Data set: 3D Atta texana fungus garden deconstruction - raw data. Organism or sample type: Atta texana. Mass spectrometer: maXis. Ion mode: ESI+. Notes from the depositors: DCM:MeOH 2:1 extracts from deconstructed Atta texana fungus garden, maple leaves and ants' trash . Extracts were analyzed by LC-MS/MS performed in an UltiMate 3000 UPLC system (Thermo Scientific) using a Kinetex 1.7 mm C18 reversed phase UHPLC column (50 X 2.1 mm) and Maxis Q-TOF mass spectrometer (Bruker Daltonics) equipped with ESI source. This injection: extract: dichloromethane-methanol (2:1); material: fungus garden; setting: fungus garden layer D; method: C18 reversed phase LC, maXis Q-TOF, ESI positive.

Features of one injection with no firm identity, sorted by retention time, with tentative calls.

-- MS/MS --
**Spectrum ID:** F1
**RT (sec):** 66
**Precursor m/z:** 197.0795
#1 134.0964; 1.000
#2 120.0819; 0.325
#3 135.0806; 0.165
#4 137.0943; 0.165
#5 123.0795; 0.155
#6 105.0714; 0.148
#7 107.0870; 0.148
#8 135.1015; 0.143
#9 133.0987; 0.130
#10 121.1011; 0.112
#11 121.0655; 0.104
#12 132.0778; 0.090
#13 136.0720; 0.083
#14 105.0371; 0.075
Mass differences fit C2H2O3 to 123.0795. By mass alone: 135.0806 C9H11O+, 134.0964 C9H12N+.

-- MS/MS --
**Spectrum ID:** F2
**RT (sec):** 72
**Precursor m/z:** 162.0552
#1 162.0555; 1.000 precursor
#2 116.0499; 0.544 C8H6N+ (loss of CH2O2)
#3 144.0438; 0.264 C9H6NO+ (loss of H2O)
#4 120.0451; 0.081 C7H6NO+ (loss of C2H2O)
#5 129.0425; 0.060
#6 115.9662; 0.036
#7 147.1032; 0.033
#8 145.0477; 0.030
#9 116.9634; 0.030
#10 155.0668; 0.028
#11 134.0597; 0.027 C8H8NO+ (loss of CO)
#12 154.0397; 0.025
#13 157.0798; 0.025
#14 128.0636; 0.023
Likely formula C9H7NO2 ([M+H]+, ion C9H8NO2+). A better scan would help confirm this. Confidence 0.92.
Structure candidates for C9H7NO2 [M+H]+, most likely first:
  2,4-Quinolinediol, Oc1cc(O)c2ccccc2n1: 0.23
  3-(hydroxymethyl)indol-2-one, O=C1N=c2ccccc2=C1CO: 0.04
  other: 0.73

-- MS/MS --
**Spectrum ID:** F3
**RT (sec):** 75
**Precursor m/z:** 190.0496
#1 162.0546; 1.000 C9H8NO2+ (loss of CO)
#2 144.0442; 0.167 C9H6NO+ (loss of CH2O2)
#3 116.0493; 0.151 C8H6N+ (loss of C2H2O3)
#4 163.0577; 0.121
#5 134.0605; 0.029
[M+H]+ of C10H7NO3, probably Kynurenic acid, O=C(O)c1cc(=O)c2ccccc2[nH]1. Likely class: Quinolines and derivatives. Confidence 0.80.
Structure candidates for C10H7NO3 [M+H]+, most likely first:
  Kynurenic acid, O=C(O)c1cc(=O)c2ccccc2[nH]1: 0.80
  8-hydroxy-2-quinolinecarboxylic acid, O=C(O)c1ccc2cccc(O)c2n1: 0.05
  other: 0.15

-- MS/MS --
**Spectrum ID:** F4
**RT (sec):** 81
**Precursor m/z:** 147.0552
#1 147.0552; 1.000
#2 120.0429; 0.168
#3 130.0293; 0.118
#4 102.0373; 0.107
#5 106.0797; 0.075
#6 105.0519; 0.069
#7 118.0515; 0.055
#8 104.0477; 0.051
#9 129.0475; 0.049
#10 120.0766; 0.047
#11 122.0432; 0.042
Composition C8H7N2O+; not identified further. A better scan would help confirm this.

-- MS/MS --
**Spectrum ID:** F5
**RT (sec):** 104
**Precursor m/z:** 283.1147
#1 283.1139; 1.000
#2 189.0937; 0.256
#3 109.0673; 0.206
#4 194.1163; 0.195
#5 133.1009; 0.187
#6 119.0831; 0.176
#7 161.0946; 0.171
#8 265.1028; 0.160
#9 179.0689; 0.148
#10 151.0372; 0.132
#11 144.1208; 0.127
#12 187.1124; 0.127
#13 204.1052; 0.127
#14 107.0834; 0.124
Ion formula probably C12H20NaO6+.

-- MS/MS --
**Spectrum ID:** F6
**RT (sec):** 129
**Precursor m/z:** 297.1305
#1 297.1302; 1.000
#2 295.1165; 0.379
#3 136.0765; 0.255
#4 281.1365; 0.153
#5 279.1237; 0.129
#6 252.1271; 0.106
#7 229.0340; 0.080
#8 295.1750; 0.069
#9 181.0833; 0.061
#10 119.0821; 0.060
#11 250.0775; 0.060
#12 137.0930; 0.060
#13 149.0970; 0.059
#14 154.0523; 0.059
Ion formula probably C13H22NaO6+.

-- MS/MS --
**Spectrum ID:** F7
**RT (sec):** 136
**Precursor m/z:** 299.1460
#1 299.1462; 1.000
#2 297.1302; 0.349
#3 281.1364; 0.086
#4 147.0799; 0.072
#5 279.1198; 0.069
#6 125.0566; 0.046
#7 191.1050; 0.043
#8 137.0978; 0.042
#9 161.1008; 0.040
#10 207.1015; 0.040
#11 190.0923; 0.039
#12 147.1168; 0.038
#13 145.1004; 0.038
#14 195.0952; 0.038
Ion formula probably C13H24NaO6+.

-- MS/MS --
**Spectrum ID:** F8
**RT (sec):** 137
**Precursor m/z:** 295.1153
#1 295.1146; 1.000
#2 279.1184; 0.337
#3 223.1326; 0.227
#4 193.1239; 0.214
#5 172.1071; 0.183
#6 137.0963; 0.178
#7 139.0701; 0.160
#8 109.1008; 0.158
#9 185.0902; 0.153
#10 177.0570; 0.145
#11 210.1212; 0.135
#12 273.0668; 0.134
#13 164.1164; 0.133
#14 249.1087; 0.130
Ion formula probably C13H20NaO6+. A better scan would help confirm this.

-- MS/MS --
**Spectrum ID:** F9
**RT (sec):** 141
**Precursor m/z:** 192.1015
#1 192.1011; 1.000 precursor
#2 150.0904; 0.406 C9H12NO+ (loss of C2H2O)
#3 134.0593; 0.153 C8H8NO+ (loss of C3H6O)
#4 173.0698; 0.152
#5 108.0819; 0.135
#6 149.0827; 0.116 C9H11NO+•
#7 181.0722; 0.108
#8 174.0898; 0.061
#9 106.0660; 0.044 C7H8N+ (loss of C4H6O2)
#10 135.0624; 0.038
#11 164.0720; 0.035
#12 162.0544; 0.029 C9H8NO2+ (loss of C2H6)
#13 107.0701; 0.026
#14 182.0777; 0.026
Composition C11H14NO2+; not identified further. A better scan would help confirm this. Confidence 0.98.

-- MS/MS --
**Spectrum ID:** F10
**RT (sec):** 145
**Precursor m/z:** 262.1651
#1 120.0815; 1.000
#2 184.1328; 0.924 C10H18NO2+ (loss of C2H6O3)
#3 125.0956; 0.776 C8H13O+
#4 185.1359; 0.424
#5 182.1557; 0.404
#6 138.1274; 0.370
#7 149.0971; 0.326
#8 109.0649; 0.310 C7H9O+
#9 179.1088; 0.264
#10 166.1224; 0.256 C10H16NO+ (loss of C2H8O4)
#11 116.0710; 0.253
#12 167.1020; 0.244
#13 226.1417; 0.216
#14 95.0502; 0.197
Ion formula probably C12H24NO5+. Confidence 0.60.

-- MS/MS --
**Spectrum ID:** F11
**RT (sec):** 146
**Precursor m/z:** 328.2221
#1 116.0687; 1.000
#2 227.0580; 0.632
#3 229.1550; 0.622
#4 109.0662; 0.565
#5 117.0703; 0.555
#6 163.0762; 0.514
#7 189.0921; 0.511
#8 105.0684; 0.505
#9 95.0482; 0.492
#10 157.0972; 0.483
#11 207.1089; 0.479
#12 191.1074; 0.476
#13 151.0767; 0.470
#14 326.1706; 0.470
Composition C16H30N3O4+; not identified further. A better scan would help confirm this.

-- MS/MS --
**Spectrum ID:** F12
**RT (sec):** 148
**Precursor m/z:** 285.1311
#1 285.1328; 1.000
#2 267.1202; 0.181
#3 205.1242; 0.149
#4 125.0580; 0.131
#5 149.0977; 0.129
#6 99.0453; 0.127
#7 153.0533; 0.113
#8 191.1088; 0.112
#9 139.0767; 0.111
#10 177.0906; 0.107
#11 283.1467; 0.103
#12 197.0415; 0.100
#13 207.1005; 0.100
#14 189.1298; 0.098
Ion formula probably C14H21O6+. A better scan would help confirm this.

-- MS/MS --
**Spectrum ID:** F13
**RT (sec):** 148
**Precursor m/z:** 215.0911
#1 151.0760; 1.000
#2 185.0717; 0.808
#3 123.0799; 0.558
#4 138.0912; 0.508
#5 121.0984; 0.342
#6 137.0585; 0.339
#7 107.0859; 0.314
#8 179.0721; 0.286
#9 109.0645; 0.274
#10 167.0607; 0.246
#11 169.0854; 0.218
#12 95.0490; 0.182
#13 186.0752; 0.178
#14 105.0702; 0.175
Ion formula probably C10H15O5+. A better scan would help confirm this.

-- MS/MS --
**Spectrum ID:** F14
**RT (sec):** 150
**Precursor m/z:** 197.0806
#1 121.1020; 1.000
#2 105.0706; 0.318 C8H9+ (loss of C2H4O4)
#3 107.0849; 0.281 C8H11+ (loss of C2H2O4)
#4 135.1141; 0.127
#5 109.0655; 0.112 C7H9O+ (loss of C3H4O3)
#6 133.0724; 0.110
#7 123.0808; 0.104 C8H11O+ (loss of C2H2O3)
#8 109.0976; 0.102
#9 97.0673; 0.094
#10 119.0839; 0.082
#11 151.0756; 0.075 C9H11O2+ (loss of CH2O2)
#12 107.0482; 0.073 C7H7O+ (loss of C3H6O3)
#13 125.0225; 0.069 C6H5O3+ (loss of C4H8O)
#14 106.0774; 0.068
[M+H]+ of C10H12O4; best candidate, uncertain: Cantharidin, CC12C(=O)OC(=O)C1(C)C1CCC2O1. A better scan would help confirm this. Confidence 0.53.
Structure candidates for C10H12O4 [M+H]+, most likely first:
  Cantharidin, CC12C(=O)OC(=O)C1(C)C1CCC2O1: 0.53
  Jatamanin b, C=C1C2OC(=O)C3C1CC(O)C3(C)O2: 0.03
  other: 0.44

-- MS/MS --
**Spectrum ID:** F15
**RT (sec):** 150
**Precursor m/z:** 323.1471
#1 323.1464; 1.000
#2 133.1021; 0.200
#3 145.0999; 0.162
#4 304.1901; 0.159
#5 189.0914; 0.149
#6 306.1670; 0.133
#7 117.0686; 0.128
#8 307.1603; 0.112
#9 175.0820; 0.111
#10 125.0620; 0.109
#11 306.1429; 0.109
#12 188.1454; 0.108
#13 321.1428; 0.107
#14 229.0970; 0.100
Ion formula probably C15H24NaO6+. A better scan would help confirm this.
